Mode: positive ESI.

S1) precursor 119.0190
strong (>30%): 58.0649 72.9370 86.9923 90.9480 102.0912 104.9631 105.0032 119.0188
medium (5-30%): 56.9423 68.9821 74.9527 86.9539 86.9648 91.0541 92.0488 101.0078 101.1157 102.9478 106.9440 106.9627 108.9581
Precursor loses CH4O to 86.9923. RT 6.7 min.

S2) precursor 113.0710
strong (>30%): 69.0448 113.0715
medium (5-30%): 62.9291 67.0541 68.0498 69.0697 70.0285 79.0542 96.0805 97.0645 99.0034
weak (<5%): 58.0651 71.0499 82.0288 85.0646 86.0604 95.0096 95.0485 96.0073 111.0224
Ion C5H9N2O+, likely [M+H]+ of C5H8N2O; structure open. RT 6.7 min.

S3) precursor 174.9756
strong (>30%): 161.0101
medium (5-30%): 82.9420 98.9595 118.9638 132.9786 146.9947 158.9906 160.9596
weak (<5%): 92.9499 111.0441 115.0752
Reads as inorganic or metal-containing ion. (p = 0.80). RT 6.7 min.

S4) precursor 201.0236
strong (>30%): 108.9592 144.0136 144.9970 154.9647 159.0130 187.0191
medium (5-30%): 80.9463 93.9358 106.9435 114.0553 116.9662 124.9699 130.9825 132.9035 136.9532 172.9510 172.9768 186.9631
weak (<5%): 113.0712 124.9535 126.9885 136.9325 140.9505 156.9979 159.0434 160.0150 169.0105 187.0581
Precursor loses C2H2O to 159.0130. RT 6.8 min.

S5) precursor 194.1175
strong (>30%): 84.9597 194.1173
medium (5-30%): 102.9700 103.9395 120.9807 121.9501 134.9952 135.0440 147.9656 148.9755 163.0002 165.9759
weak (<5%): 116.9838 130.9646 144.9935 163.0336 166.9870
Tentative composition C11H16NO2+. This spectrum alone may not be enough to confirm it. Much of the strong signal is not assigned to this ion. RT 6.8 min.

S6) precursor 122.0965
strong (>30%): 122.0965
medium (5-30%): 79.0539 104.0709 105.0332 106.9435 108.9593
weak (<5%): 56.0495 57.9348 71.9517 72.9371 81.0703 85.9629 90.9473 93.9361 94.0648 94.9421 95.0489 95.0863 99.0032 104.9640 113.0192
Tentative composition C8H12N+. This spectrum alone may not be enough to confirm it. RT 6.7 min.

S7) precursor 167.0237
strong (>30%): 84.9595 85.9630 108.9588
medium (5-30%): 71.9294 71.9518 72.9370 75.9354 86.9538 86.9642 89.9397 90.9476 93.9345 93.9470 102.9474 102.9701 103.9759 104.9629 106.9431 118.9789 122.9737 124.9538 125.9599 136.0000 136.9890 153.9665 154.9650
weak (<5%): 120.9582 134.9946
Reads as inorganic or metal-containing ion. (p = 0.80). RT 6.8 min.

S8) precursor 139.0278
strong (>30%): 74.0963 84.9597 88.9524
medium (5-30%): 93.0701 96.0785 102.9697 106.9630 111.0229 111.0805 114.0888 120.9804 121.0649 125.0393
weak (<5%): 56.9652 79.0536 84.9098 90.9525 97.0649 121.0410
Not annotated. RT 6.7 min.

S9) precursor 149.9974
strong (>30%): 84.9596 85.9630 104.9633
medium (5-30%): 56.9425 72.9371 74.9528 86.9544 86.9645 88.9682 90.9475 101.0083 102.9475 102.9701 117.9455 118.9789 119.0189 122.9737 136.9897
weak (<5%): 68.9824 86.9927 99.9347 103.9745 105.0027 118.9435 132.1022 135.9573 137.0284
Reads as inorganic or metal-containing ion. (p = 0.80). RT 6.7 min.

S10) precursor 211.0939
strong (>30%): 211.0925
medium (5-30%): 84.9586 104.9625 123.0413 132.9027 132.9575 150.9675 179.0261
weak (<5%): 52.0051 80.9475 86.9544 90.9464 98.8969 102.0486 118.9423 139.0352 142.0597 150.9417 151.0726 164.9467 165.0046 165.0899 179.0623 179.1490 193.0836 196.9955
Precursor loses H2O to 193.0836, C2H4O2 to 151.0726. RT 6.7 min.

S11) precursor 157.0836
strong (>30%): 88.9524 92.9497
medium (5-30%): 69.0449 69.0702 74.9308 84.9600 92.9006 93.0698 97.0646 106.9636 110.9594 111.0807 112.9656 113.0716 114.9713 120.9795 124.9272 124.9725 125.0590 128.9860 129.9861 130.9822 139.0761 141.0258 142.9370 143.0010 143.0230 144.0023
Tentative composition C6H14NaO3+. This spectrum alone may not be enough to confirm it. Much of the strong signal is not assigned to this ion. RT 6.7 min.

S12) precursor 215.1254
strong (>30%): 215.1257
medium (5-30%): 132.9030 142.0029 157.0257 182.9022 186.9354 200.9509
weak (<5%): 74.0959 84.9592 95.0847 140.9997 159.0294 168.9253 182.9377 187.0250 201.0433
Tentative composition C9H20NaO4+. This spectrum alone may not be enough to confirm it. RT 6.7 min.

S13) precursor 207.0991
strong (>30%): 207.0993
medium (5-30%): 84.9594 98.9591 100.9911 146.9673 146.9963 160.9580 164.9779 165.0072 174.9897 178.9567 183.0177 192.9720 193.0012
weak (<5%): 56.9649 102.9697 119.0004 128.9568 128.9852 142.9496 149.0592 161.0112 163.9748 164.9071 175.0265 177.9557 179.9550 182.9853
The ion is C10H16NaO3+. Another ion of the same compound would help confirm this. RT 6.8 min.

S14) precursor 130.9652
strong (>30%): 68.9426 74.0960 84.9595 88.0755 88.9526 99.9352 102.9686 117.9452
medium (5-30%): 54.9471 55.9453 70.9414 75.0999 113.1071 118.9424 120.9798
Reads as inorganic or metal-containing ion. (p = 0.80). RT 6.7 min.

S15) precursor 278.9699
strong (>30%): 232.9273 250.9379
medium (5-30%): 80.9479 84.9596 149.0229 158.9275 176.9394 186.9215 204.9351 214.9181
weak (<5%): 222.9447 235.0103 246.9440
Reads as inorganic or metal-containing ion. (p = 0.80). RT 6.7 min.

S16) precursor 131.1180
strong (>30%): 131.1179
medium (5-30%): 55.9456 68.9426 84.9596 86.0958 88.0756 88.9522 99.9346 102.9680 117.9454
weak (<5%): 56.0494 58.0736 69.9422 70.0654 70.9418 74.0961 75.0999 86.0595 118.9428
Tentative composition C6H15N2O+. RT 6.7 min.

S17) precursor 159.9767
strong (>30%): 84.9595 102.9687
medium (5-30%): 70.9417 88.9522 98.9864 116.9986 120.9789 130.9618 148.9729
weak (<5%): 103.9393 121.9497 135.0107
Reads as inorganic or metal-containing ion. (p = 0.80). RT 6.7 min.

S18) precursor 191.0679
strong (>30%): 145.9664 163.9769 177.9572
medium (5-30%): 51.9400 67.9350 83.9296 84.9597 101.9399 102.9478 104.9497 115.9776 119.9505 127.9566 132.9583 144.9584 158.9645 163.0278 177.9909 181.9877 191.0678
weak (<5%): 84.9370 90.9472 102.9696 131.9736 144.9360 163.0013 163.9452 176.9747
The ion is C9H12NaO3+. Another ion of the same compound would help confirm this. Much of the strong signal is not assigned to this ion. RT 6.7 min.

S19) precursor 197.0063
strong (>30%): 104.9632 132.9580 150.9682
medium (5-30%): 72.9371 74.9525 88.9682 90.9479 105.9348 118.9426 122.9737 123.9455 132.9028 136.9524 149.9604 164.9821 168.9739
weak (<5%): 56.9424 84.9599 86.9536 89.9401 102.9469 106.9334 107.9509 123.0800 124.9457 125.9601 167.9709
Reads as inorganic or metal-containing ion. (p = 0.80). RT 6.7 min.

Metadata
Organism or sample type: Mus musculus
MS platform: Q Exactive HF
Material: pancreatic islets
Study: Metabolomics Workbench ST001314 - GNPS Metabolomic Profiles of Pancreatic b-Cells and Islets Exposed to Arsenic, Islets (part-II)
